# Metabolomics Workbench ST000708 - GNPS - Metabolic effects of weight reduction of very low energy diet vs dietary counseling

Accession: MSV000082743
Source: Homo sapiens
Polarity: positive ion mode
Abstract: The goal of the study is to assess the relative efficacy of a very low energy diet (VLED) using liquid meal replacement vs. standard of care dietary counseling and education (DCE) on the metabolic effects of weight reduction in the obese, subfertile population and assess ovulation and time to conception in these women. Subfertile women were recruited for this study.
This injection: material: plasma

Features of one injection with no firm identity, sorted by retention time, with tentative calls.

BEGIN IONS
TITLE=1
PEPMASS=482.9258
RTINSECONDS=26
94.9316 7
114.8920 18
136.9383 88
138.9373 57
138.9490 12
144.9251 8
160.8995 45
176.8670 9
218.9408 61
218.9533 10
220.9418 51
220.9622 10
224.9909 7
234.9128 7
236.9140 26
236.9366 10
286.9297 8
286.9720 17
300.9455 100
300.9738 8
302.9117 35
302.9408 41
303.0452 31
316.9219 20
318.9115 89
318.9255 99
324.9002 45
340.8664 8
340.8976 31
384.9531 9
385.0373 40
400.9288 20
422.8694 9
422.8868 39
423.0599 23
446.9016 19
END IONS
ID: Likely inorganic or metal-containing ion. Estimated probability 0.80.

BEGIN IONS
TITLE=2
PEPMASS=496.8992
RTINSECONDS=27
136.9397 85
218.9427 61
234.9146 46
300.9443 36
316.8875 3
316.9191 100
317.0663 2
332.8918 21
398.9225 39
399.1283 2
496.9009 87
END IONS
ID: Likely inorganic or metal-containing ion. Estimated probability 0.80.

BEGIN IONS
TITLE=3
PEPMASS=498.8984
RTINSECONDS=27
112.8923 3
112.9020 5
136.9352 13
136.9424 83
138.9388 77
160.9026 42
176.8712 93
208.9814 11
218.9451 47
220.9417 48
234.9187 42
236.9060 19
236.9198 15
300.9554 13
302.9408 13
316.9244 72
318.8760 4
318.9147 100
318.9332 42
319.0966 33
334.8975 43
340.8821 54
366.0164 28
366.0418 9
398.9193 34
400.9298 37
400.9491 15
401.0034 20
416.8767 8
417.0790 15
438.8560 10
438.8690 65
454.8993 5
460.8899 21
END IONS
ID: Likely inorganic or metal-containing ion. Estimated probability 0.80.

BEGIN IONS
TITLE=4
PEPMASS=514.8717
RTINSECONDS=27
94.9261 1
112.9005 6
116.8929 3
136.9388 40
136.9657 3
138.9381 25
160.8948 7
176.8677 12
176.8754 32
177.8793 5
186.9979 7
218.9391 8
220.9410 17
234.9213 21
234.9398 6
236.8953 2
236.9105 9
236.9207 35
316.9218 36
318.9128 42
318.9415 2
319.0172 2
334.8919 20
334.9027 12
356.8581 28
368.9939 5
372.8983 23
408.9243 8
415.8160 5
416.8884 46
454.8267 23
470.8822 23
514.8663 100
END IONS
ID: Likely inorganic or metal-containing ion. Estimated probability 0.65.

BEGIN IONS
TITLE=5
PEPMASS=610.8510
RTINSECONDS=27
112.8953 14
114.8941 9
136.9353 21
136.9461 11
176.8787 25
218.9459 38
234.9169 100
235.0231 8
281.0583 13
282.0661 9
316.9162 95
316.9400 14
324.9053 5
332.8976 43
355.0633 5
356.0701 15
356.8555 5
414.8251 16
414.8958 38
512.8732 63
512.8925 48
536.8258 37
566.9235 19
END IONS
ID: Likely inorganic or metal-containing ion. Estimated probability 0.80.

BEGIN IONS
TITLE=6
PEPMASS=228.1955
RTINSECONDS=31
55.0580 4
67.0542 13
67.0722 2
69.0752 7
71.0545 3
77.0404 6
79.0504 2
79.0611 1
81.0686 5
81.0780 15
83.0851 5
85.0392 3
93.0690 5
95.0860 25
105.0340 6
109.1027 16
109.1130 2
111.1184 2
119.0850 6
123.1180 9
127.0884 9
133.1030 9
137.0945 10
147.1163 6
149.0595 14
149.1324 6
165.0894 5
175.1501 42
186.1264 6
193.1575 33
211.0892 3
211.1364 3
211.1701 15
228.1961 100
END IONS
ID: The ion is C13H26NO2+.

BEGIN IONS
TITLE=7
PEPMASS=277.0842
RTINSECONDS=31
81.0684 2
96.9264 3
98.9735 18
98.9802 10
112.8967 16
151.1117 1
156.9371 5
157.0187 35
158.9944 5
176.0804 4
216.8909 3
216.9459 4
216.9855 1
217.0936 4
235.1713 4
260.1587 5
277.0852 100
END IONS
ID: Tentative composition C13H18KO4+. This ion alone may not settle the call.

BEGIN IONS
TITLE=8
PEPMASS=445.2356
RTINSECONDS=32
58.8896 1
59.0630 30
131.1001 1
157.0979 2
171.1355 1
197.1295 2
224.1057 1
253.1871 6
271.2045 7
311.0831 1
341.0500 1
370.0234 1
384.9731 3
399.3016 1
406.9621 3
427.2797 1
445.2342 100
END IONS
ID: Tentative composition C24H33N2O6+. This ion alone may not settle the call.

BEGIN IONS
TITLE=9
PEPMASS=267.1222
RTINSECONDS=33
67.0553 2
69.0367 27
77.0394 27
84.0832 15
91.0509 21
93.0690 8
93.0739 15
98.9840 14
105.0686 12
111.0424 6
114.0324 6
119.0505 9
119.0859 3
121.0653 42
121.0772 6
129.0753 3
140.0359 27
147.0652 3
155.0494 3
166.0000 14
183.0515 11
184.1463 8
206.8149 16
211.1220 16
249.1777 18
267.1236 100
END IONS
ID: Tentative composition C14H19O5+. A better scan would help confirm this.

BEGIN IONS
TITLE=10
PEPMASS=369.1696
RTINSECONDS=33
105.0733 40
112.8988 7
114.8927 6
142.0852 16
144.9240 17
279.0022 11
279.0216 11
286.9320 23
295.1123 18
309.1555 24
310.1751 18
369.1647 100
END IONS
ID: The ion is C22H25O5+. A better scan would help confirm this.

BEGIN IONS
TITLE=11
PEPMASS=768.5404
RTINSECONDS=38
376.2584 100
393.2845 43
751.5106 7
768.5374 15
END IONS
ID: Likely formula C21H33N3O3 ([2M+NH4]+, ion C42H70N7O6+). This ion alone may not settle the call. Estimated probability 0.70.
Peaks:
- 751.5106 C42H67N6O6+
- 768.5374 C42H70N7O6+ precursor

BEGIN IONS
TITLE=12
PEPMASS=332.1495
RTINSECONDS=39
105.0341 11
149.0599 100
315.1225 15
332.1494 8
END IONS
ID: [M+NH4]+ of C18H18O5, probably Diethylene glycol dibenzoate, O=C(OCCOCCOC(=O)c1ccccc1)c1ccccc1. Class: Benzene and substituted derivatives. Estimated probability 0.87.
Peaks:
- 105.0341 C7H5O+ benzoyl
- 149.0599 C9H9O2+ (piece *CCOC(=O)c1ccccc1)
- 315.1225 C18H19O5+
- 332.1494 C18H22NO5+ precursor
Ranked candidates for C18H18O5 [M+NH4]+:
- Diethylene glycol dibenzoate, O=C(OCCOCCOC(=O)c1ccccc1)c1ccccc1 (0.87)
- other (0.13)

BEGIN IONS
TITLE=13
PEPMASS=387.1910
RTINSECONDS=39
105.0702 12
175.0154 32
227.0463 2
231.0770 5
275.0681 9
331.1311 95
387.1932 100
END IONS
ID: Tentative composition C21H27N2O5+. A better scan would help confirm this. Estimated probability 0.72.
Peaks:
- 105.0702 C8H9+
- 231.0770 C12H11N2O3+
- 275.0681 C13H11N2O5+
- 331.1311 C17H19N2O5+
- 387.1932 C21H27N2O5+ precursor

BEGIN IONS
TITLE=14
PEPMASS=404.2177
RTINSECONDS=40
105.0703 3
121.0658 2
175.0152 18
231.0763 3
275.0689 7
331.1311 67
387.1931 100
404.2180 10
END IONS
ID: Tentative formulas, best first: C21H30N3O5+, score 0.52. Under C21H30N3O5+: peaks explained: 387.1931 C21H27N2O5+, 331.1311 C17H19N2O5+.

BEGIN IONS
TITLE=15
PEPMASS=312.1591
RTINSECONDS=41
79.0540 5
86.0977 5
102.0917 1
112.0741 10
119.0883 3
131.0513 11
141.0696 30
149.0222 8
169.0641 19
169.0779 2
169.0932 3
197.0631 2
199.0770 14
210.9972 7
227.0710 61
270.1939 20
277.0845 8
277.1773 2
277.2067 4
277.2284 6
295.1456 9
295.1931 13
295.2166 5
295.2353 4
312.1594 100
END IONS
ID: Tentative composition C19H22NO3+.
